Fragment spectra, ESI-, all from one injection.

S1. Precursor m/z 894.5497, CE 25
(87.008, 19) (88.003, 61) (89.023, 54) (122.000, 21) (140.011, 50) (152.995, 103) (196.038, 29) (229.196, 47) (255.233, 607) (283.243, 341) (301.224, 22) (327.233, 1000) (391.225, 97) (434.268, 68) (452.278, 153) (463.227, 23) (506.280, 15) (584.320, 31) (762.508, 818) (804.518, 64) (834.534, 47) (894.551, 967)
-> Ion C48H81NO12P-, likely [M-H]- of C48H82NO12P; structure open. RT 500 s.
Peak formulas, by exact mass: m/z 88.003 C2H2NO3-; m/z 89.023 C3H5O3-; m/z 140.011 C2H7NO4P-; m/z 152.995 C3H6O5P-; m/z 229.196 C17H25-; m/z 255.233 C16H31O2-; m/z 283.243 C21H31-; m/z 327.233 C22H31O2-; m/z 391.225 C19H36O6P-; m/z 434.268 C21H41NO6P-; m/z 452.278 C21H43NO7P-; m/z 762.508 C43H73NO8P-; m/z 804.518 C45H75NO9P- (loss of C3H6O3); m/z 894.551 C48H81NO12P- (precursor)

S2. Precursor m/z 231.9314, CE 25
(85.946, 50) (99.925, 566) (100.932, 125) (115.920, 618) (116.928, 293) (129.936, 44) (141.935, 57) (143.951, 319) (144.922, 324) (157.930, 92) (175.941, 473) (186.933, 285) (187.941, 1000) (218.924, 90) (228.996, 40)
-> Likely inorganic or metal-containing ion. RT 518 s.

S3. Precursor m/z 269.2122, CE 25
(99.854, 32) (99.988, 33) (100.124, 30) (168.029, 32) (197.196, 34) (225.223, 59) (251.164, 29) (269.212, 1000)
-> Ion formula C16H29O3-; adduct and structure open. A better scan would help confirm this. RT 496 s.

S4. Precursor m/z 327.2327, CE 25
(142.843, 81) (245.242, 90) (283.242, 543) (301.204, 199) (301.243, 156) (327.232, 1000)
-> Ion formula probably C22H31O2-. Possibly formed in the source. RT 518 s.
Peak formulas, by exact mass: m/z 283.242 C21H31- (loss of CO2); m/z 327.232 C22H31O2- (precursor)

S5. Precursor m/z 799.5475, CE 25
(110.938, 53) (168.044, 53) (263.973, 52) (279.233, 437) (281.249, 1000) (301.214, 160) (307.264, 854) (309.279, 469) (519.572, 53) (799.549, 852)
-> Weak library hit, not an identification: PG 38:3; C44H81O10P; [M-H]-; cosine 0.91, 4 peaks. RT 497 s.

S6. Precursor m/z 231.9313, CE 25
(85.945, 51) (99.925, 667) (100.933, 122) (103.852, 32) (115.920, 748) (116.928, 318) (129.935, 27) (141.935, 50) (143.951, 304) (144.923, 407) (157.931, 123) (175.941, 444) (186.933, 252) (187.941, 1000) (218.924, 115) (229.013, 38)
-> Likely inorganic or metal-containing ion. RT 486 s.

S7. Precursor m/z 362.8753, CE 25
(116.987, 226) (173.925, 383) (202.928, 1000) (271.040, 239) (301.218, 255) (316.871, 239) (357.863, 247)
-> Likely inorganic or metal-containing ion. RT 492 s.

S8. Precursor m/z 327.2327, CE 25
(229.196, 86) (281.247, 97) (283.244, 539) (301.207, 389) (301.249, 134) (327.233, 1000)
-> Ion formula C22H31O2-; adduct and structure open. A better scan would help confirm this. RT 510 s.

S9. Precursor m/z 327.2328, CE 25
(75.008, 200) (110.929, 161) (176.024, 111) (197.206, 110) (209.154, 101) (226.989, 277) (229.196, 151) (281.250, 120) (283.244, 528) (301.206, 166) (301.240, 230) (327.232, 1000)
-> Ion formula C22H31O2-; adduct and structure open. Possibly formed in the source. RT 494 s.

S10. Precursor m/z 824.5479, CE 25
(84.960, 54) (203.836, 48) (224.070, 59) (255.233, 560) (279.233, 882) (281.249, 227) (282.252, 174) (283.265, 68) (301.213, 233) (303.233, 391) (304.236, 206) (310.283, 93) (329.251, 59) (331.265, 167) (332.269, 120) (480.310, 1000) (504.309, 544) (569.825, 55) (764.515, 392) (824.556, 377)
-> Probably PC 36:5, C44H78NO8P, as [M+HCOO]-. A better scan would help confirm this. RT 504 s.
Peak formulas, by exact mass: m/z 224.070 C7H15NO5P-; m/z 255.233 C16H31O2-; m/z 279.233 C18H31O2-; m/z 283.265 C18H35O2-; m/z 303.233 C20H31O2-; m/z 480.310 C23H47NO7P-; m/z 504.309 C25H47NO7P-

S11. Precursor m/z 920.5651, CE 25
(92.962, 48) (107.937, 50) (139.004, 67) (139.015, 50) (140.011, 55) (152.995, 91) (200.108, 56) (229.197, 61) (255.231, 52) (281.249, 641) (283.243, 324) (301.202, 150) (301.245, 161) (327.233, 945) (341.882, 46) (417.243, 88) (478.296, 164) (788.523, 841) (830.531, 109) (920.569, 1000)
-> Ion formula probably C50H83NO12P-. RT 515 s.
Peak formulas, by exact mass: m/z 140.011 C2H7NO4P-; m/z 152.995 C3H6O5P-; m/z 200.108 C13H14NO-; m/z 281.249 C18H33O2-; m/z 283.243 C21H31-; m/z 301.202 C16H29O5-; m/z 327.233 C22H31O2-; m/z 417.243 C28H33O3-; m/z 478.296 C30H40NO4-; m/z 788.523 C45H75NO8P-; m/z 830.531 C44H79O12P-•; m/z 920.569 C50H83NO12P- (precursor)

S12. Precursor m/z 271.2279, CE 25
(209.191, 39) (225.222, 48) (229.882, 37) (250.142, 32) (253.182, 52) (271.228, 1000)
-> Ion formula C16H31O3-; adduct and structure open. RT 492 s.

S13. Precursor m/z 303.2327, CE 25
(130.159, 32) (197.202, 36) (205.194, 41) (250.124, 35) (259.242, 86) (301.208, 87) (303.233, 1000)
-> Ion formula C20H31O2-; adduct and structure open. A better scan would help confirm this. RT 489 s.

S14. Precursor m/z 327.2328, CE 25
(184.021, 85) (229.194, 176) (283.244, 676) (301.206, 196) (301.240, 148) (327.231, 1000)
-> Ion formula probably C22H31O2-. Possibly formed in the source. RT 486 s.
Peak formulas, by exact mass: m/z 283.244 C21H31- (loss of CO2); m/z 327.231 C22H31O2- (precursor)

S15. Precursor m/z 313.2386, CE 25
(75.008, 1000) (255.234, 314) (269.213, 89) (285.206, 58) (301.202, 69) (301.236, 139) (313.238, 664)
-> Ion formula probably C18H33O4-. Possibly formed in the source. RT 491 s.

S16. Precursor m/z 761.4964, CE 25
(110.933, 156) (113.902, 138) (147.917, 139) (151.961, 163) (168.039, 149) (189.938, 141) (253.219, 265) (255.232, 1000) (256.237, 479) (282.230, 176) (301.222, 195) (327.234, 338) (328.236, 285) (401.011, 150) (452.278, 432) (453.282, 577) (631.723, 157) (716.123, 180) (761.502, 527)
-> Ion formula C43H71NO8P-; adduct and structure open. The selected precursor is its M+1 isotope peak. RT 498 s.

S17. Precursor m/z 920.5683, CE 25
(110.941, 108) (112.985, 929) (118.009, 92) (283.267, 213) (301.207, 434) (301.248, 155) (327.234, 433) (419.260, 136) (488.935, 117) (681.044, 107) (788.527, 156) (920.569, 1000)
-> Ion formula probably C50H83NO12P-. A better scan would help confirm this. RT 527 s.

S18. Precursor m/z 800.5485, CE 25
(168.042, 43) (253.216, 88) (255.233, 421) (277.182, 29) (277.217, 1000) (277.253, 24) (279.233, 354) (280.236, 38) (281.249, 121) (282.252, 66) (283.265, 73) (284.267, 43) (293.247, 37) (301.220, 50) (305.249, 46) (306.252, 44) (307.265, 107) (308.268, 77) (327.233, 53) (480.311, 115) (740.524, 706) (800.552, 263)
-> Ion C43H79NO10P-, likely [M+HCOO]- of C42H78NO8P; structure open. RT 513 s.
Peak formulas, by exact mass: m/z 168.042 C4H11NO4P-; m/z 253.216 C16H29O2-; m/z 255.233 C16H31O2-; m/z 277.217 C18H29O2-; m/z 279.233 C18H31O2-; m/z 281.249 C18H33O2-; m/z 283.265 C18H35O2-; m/z 327.233 C22H31O2-; m/z 740.524 C41H75NO8P- (loss of C2H4O2); m/z 800.552 C43H79NO10P- (precursor)

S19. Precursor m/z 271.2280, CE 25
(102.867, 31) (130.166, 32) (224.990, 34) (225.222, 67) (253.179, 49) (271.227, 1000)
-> Ion formula C16H31O3-; adduct and structure open. RT 504 s.

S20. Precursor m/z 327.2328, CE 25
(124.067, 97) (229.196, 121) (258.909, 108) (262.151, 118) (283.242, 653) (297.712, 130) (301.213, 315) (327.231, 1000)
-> Ion C22H31O2-, likely [M-H]- of C22H32O2; structure open. A better scan would help confirm this. RT 502 s.
Peak formulas, by exact mass: m/z 229.196 C17H25- (loss of C5H6O2); m/z 283.242 C21H31- (loss of CO2); m/z 327.231 C22H31O2- (precursor)

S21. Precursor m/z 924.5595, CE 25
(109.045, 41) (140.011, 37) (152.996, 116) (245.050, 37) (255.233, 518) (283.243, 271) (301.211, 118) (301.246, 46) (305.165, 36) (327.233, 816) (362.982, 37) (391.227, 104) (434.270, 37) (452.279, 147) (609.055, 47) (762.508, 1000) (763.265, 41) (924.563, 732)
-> [M-H]- of C49H84NO13P; a weak lead is CCC=CCC=CCC=CCC=CCC=CCC=CCCC(=O)OC(COC(=O)CCCCCCCCCCCCCCC)COP(=O)(O)OCCNCC1(O)OCC(O)C(O)C1O or something close to it. RT 495 s.
Structure candidates for C49H84NO13P [M-H]-, most likely first: CCC=CCC=CCC=CCC=CCC=CCC=CCCC(=O)OC(COC(=O)CCCCCCCCCCCCCCC)COP(=O)(O)OCCNCC1(O)OCC(O)C(O)C1O, p=0.64; CCC=CCC=CCC=CCC=CCC=CCC=CCCC(=O)OC(COC1OC(COC(=O)CCCCCCCCCCCCCCC)C(O)C(O)C1O)COP(=O)(O)OCCN (in silico), p=0.03; not listed, p=0.33
Peak formulas, by exact mass: m/z 152.996 C3H6O5P-; m/z 255.233 C16H31O2-; m/z 283.243 C21H31-; m/z 327.233 C22H31O2-; m/z 391.227 C26H31O3-; m/z 452.279 C28H38NO4-; m/z 762.508 C43H73NO8P-; m/z 924.563 C49H83NO13P- (precursor)

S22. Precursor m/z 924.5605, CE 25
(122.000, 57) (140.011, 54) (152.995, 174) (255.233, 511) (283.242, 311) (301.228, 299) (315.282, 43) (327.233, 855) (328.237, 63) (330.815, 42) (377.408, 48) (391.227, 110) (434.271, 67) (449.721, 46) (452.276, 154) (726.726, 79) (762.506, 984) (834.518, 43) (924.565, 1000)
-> [M-H]- of C49H84NO13P; a weak lead is CCC=CCC=CCC=CCC=CCC=CCC=CCCC(=O)OC(COC(=O)CCCCCCCCCCCCCCC)COP(=O)(O)OCCNCC1(O)OCC(O)C(O)C1O or something close to it. RT 511 s.
Structure candidates for C49H84NO13P [M-H]-, most likely first: CCC=CCC=CCC=CCC=CCC=CCC=CCCC(=O)OC(COC(=O)CCCCCCCCCCCCCCC)COP(=O)(O)OCCNCC1(O)OCC(O)C(O)C1O, p=0.63; CCC=CCC=CCC=CCC=CCC=CCC=CCCC(=O)OC(COC1OC(COC(=O)CCCCCCCCCCCCCCC)C(O)C(O)C1O)COP(=O)(O)OCCN (in silico), p=0.03; not listed, p=0.34
Peak formulas, by exact mass: m/z 140.011 C2H7NO4P-; m/z 152.995 C3H6O5P-; m/z 255.233 C16H31O2-; m/z 327.233 C22H31O2-; m/z 391.227 C26H31O3-; m/z 434.271 C28H36NO3-; m/z 762.506 C43H73NO8P-; m/z 924.565 C49H83NO13P- (precursor)

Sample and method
Acquired on: Thermo Q Exactive Plus Orbitrap
Method: negative mode, reversed phase C18
Run type: pooled QC
Sample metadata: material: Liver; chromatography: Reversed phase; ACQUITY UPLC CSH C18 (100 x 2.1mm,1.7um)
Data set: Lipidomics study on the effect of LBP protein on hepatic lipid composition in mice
